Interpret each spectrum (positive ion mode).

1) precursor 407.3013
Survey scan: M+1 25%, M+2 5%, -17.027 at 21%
390.2749:100[C22H36N3O3+ loss of NH3] 316.2024:2
Result: Tentative composition C22H39N4O3+. Confidence 0.76. Retention time: 41 s. CE 30.

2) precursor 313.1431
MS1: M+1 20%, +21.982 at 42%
91.0542:100[C7H7+] 149.0235:44[C8H5O3+] 80.9480:3
Result: [M+H]+ of C19H20O4; a weak lead is Benzyl butyl phthalate, CCCCOC(=O)c1ccccc1C(=O)OCc1ccccc1 or something close to it. Confidence 0.62. Retention time: 65 s. CE 30.
Ranked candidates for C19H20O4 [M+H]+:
- Benzyl butyl phthalate, CCCCOC(=O)c1ccccc1C(=O)OCc1ccccc1: 0.62
- none of these: 0.38

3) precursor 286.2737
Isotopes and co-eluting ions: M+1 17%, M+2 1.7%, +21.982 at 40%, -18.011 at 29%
268.2632:100[C17H34NO+ loss of H2O] 238.2526:15[C16H32N+ loss of CH4O2] 250.2525:10[C17H32N+ loss of 2 H2O] 95.0853:4 81.0698:4 83.0856:3 93.0697:2 121.1010:2 109.1012:2
Result: C17H36NO2+; most likely C17H35NO2 as [M+H]+. No structure assigned. Likely class: Organooxygen compounds. Confidence 1.00. Retention time: 57 s. CE 30.

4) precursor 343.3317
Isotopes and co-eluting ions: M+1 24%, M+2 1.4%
280.2633:100[C18H34NO+ loss of C2H9NO] 263.2369:48 245.2268:28 95.0856:15[C7H11+] 109.1008:13[C8H13+] 83.0857:7[C6H11+] 215.1791:7 80.9478:6 81.0700:6[C6H9+] 123.1166:6[C9H15+] 215.1560:5 161.1325:5[C12H17+] 179.1799:5[C13H23+] 135.1166:4[C10H15+] 163.0748:4 128.1064:4 147.1174:4 82.9448:4 263.3115:4 133.1013:3 97.1017:3 125.0154:3
Result: Tentative composition C20H43N2O2+. A better scan would help confirm this. Confidence 0.72. Retention time: 60 s. CE 30.

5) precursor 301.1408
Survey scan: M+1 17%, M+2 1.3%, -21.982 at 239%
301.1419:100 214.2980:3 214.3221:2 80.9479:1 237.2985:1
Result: Composition C16H22NaO4+; not identified further. Another ion of the same compound would help confirm this. Retention time: 65 s. CE 30.

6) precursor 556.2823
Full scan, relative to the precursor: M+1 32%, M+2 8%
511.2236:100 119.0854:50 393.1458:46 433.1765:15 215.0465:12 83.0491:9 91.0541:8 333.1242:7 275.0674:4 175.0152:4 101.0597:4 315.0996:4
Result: Mass differences fit C2H7N to 511.2236. Ranked ion formulas (unconfirmed): C31H43NO6P+ (score 0.79, explains 96%). Top candidate: [M+H]+ of C31H42NO6P. If C31H43NO6P+: fragments: 511.2236 C29H36O6P+, 433.1765 C23H30O6P+, 393.1458 C20H26O6P+, 333.1242 C18H22O4P+, 275.0674 C11H16O6P+, 215.0465 C9H12O4P+, 175.0152 C6H8O4P+, 119.0854 C9H11+, 91.0541 C7H7+, 83.0491 C5H7O+. Retention time: 57 s. CE 30.

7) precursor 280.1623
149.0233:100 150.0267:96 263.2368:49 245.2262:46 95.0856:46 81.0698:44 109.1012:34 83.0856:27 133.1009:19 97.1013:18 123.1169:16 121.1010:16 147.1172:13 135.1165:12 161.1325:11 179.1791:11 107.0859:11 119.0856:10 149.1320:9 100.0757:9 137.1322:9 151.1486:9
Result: C16H23O4+; most likely C16H22O4 as [M+H]+. No structure assigned. What was isolated is the M+1 isotope of that ion. Confidence 0.72. The spectrum may be mixed. Retention time: 54 s. CE 30.

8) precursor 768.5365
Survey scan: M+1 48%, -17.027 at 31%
376.2591:100[C21H34N3O3+] 394.2696:4 393.2860:3
Result: [2M+NH4]+ of C21H33N3O3; best candidate, uncertain: CC(C)(C)C(=O)Nc1cc(NC(=O)C(C)(C)C)cc(NC(=O)C(C)(C)C)c1. Another ion of the same compound would help confirm this. Confidence 0.51. Retention time: 37 s. CE 30.

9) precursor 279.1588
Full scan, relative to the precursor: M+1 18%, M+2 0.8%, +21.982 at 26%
149.0233:100[C8H5O3+] 262.2246:12 81.0699:7[C6H9+] 95.0855:6[C7H11+] 244.2143:6 80.9479:5 96.0889:4 109.1011:4 82.0732:3 110.1044:3 123.1168:3 164.1513:2 121.1011:2 150.1357:2
Result: [M+H]+ of C16H22O4; a weak lead is Dibutyl phthalate, CCCCOC(=O)c1ccccc1C(=O)OCCCC or something close to it. Likely class: Benzene and substituted derivatives. Confidence 0.58. Retention time: 44 s. CE 30.
Ranked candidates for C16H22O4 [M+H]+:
- Dibutyl phthalate, CCCCOC(=O)c1ccccc1C(=O)OCCCC: 0.24
- Octyl hydrogen phthalate, CCCCCCCCOC(=O)c1ccccc1C(=O)O: 0.03
- none of these: 0.73

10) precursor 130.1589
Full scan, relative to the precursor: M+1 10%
130.1589:100[precursor] 88.1120:46[C5H14N+ loss of C3H6] 74.0964:11[C4H12N+ loss of C4H8]
Result: Composition C8H20N+; not identified further. Likely class: Organonitrogen compounds. Confidence 1.00. Retention time: 47 s. CE 30.

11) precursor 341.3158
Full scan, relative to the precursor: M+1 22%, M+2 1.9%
261.2213:100 278.2476:90[C18H32NO+ loss of C2H9NO] 216.1959:79[C12H26NO2+] 198.1853:55[C12H24NO+] 243.2103:47 95.0855:40[C7H11+] 81.0698:38[C6H9+] 109.1012:29[C8H13+] 100.1121:26[C6H14N+] 163.1480:25[C12H19+] 213.9099:24 123.1167:20[C9H15+] 135.1168:20[C10H15+] 121.1010:19[C9H13+] 177.1636:16[C13H21+] 149.1325:15[C11H17+] 137.1324:15[C10H17+] 93.0701:12[C7H9+] 323.2678:7 173.1326:7[C13H17+] 151.1484:7[C11H19+] 83.0858:6[C6H11+]
Result: Tentative composition C20H41N2O2+. This spectrum alone may not be enough to confirm it. Confidence 0.70. Retention time: 45 s. CE 30.
Ranked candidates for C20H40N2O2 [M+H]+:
- CCCCCCCCCCCCCCCC(=O)NCCCC(N)=O (in silico): 0.10
- none of these: 0.90

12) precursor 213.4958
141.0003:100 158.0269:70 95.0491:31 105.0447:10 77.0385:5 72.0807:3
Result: Unknown. Retention time: 39 s. CE 30.

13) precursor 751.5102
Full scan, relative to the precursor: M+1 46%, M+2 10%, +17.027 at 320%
376.2589:100[C21H34N3O3+] 302.1860:5[C17H24N3O2+] 394.2697:3 293.1857:3
Result: Tentative composition C42H67N6O6+. Likely class: Benzene and substituted derivatives. Confidence 0.81. Retention time: 37 s. CE 30.

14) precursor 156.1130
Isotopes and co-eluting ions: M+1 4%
111.0916:100[C6H11N2+ loss of CH3NO] 156.1131:16[precursor] 84.0808:15[C5H10N+ loss of C2H4N2O] 112.0756:6[C6H10NO+ loss of CH4N2]
Result: C7H14N3O+; most likely C7H13N3O as [M+H]+. No structure assigned. Confidence 0.71. Retention time: 54 s. CE 30.

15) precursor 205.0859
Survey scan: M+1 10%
149.0233:100[C8H5O3+ loss of C4H8]
Result: Composition C12H13O3+; not identified further. Confidence 0.99. Retention time: 53 s. CE 30.

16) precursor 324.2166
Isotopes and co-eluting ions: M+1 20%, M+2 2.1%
149.0232:100[C8H5O3+] 205.0868:17 217.4508:8 76.2049:2 72.1276:2 198.0321:2 103.4618:2 167.4577:2 87.1440:2
Result: Tentative composition C18H30NO4+. Likely class: Benzene and substituted derivatives. Confidence 0.78. Retention time: 48 s. CE 30.

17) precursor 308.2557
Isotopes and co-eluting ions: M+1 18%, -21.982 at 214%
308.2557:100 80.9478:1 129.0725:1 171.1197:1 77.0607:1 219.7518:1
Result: Composition C17H35NNaO2+; not identified further. Another ion of the same compound would help confirm this. Retention time: 58 s. CE 30.

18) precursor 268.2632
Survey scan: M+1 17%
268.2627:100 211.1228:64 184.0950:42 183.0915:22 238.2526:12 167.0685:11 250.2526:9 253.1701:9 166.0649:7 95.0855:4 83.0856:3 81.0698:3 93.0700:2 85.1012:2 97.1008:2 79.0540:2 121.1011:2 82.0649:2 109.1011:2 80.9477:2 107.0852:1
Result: Composition C17H34NO+; not identified further. Retention time: 59 s. CE 30.

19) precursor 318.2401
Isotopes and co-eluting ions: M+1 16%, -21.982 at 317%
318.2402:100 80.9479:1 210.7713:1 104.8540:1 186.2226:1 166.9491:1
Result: Composition C18H33NNaO2+; not identified further. Another ion of the same compound would help confirm this. Retention time: 62 s. CE 30.

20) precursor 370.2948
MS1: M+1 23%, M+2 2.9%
85.0284:100[C4H5O2+] 370.2948:83[precursor] 311.2215:9[C18H31O4+ loss of C3H9N] 144.1019:3 191.1792:3 209.1899:3 121.1013:3
Result: C21H40NO4+; most likely C21H40NO4 as [M]+. No structure assigned. Likely class: Fatty Acyls. Confidence 0.88. Retention time: 44 s. CE 30.

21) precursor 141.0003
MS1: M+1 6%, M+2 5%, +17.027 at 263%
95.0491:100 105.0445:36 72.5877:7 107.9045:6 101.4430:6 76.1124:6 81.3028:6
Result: Composition C6H5O2S+; not identified further. A better scan would help confirm this. Some main peaks are unassigned, so the spectrum may be mixed. Retention time: 72 s. CE 30.

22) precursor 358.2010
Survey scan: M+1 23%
91.0541:100[C7H7+] 214.9535:69 149.0229:64[C8H5O3+] 205.0848:17 241.7707:16 135.9666:16
Result: Composition C21H28NO4+; not identified further. A better scan would help confirm this. Confidence 0.96. Retention time: 65 s. CE 30.

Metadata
Sample origin: Homo sapiens
MS platform: Thermo Q Exactive HF hybrid Orbitrap
Study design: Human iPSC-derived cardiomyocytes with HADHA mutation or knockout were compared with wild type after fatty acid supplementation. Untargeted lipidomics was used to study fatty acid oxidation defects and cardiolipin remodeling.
This injection: time: 6 days; method: reversed phase C18, positive mode; material: iPSC-derived cardiomyocytes; genotype: HADHA mutant; mass range: lowmz; treatment: fatty acid supplementation
Data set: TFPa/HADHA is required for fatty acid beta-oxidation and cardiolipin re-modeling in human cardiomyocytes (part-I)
